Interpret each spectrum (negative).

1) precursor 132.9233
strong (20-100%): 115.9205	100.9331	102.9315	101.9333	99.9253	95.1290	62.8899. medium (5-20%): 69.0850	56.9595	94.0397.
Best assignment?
Likely inorganic or metal-containing ion. Estimated probability 0.80. RT 10.4 min. Collision energy 35.

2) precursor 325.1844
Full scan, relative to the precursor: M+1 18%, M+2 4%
strong (20-100%): 325.1840 [precursor]	183.0118 [C8H7O3S-]. weak (0-5%): 184.0199 [C8H8O3S-•]	197.0274 [C9H9O3S-]	170.0037.
What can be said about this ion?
Tentatively 4-dodecan-6-ylbenzenesulfonic acid, CCCCCCC(CCCCC)c1ccc(S(=O)(=O)O)cc1 or a related isomer (C18H30O3S, [M-H]-). Estimated probability 0.52. RT 10.4 min. Collision energy 35.
Possible structures for C18H30O3S [M-H]- (probability): 0.30 4-dodecan-3-ylbenzenesulfonic acid, CCCCCCCCCC(CC)c1ccc(S(=O)(=O)O)cc1 | 0.09 4-dodecan-2-ylbenzenesulfonic acid, CCCCCCCCCCC(C)c1ccc(S(=O)(=O)O)cc1 | 0.03 4-dodecan-6-ylbenzenesulfonic acid, CCCCCCC(CCCCC)c1ccc(S(=O)(=O)O)cc1 | 0.03 4-(4,6,8-trimethylnonan-3-yl)benzenesulfonic acid, CCC(c1ccc(S(=O)(=O)O)cc1)C(C)CC(C)CC(C)C | 0.55 not listed

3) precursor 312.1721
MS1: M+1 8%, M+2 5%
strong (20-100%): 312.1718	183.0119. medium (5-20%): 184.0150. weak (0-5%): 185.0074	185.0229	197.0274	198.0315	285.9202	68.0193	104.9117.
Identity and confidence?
Likely formula C17H28O3S ([M-H]-, ion C17H27O3S-). Class: Benzene and substituted derivatives. What was isolated is the M+1 isotope of that ion. Estimated probability 0.93. RT 10.4 min. Collision energy 35.

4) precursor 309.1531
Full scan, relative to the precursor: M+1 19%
strong (20-100%): 309.1530 [precursor]. medium (5-20%): 204.9889	183.0118 [C8H7O3S-]	96.9597. weak (0-5%): 209.0274 [C10H9O3S-]	184.0193 [C8H8O3S-•]	224.9955	223.0430 [C11H11O3S- loss of C6H14]	245.1908 [C17H25O- loss of O2S]	79.9569	210.0354 [C10H10O3S-•]	84.0960	248.9954	195.0116 [C9H7O3S-]	139.1352	71.0499 [C4H7O-].
Identity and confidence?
Likely formula C17H26O3S ([M-H]-, ion C17H25O3S-). Estimated probability 0.97. RT 10.4 min. Collision energy 35.
Possible structures for C17H26O3S [M-H]- (probability): 0.40 CCCCCCC1CCC(C)c2ccc(S(=O)(=O)O)cc21 | 0.04 CCCCCCC1CCC(C)c2cc(S(=O)(=O)O)ccc21 (in silico) | 0.56 not listed

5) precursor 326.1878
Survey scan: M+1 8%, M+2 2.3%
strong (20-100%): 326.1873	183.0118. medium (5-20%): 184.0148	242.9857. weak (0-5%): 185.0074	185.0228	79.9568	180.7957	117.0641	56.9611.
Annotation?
Tentatively 4-dodecan-6-ylbenzenesulfonic acid, CCCCCCC(CCCCC)c1ccc(S(=O)(=O)O)cc1 or a related isomer (C18H30O3S, [M-H]-). Class: Benzene and substituted derivatives. What was isolated is the M+1 isotope of that ion. Estimated probability 0.51. RT 10.4 min. Collision energy 35.

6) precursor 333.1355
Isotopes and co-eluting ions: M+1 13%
strong (20-100%): 265.1477 [C12H25O4S- loss of CHNaO2]	96.9598 [HO4S-]. medium (5-20%): 55.9051	188.9969	53.0835	271.2530	69.0223. weak (0-5%): 50.9307.
Which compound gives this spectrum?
Likely Dodecyl sulfate, CCCCCCCCCCCCOS(=O)(=O)O or a close isomer (C12H26O4S, [M-H+HCOONa]-). Class: Organic sulfuric acids and derivatives. Another ion of the same compound would help confirm this. Estimated probability 0.85. RT 10.4 min. Collision energy 35.

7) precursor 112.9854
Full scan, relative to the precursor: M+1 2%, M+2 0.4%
strong (20-100%): 68.9955 [CF3- loss of CO2].
Annotation?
[M-H]- of C2HF3O2, probably Trifluoroacetic acid, O=C(O)C(F)(F)F. Class: Carboxylic acids and derivatives. A better scan would help confirm this. Estimated probability 0.77. RT 10.5 min. Collision energy 35.
Possible structures for C2HF3O2 [M-H]- (probability): 0.77 Trifluoroacetic acid, O=C(O)C(F)(F)F | 0.23 not listed

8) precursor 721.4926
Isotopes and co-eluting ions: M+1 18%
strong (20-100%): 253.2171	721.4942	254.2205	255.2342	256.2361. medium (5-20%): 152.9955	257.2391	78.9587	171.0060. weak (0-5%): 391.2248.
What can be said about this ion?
Composition C38H72O10P-; not identified further. What was isolated is the M+2 isotope of that ion. RT 10.5 min. Collision energy 35.

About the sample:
Source: Vibrio cholerae
Instrument: Thermo Fusion Orbitrap
Material: bacterial cells
Method: rp neg
Strain: N16961 background
Run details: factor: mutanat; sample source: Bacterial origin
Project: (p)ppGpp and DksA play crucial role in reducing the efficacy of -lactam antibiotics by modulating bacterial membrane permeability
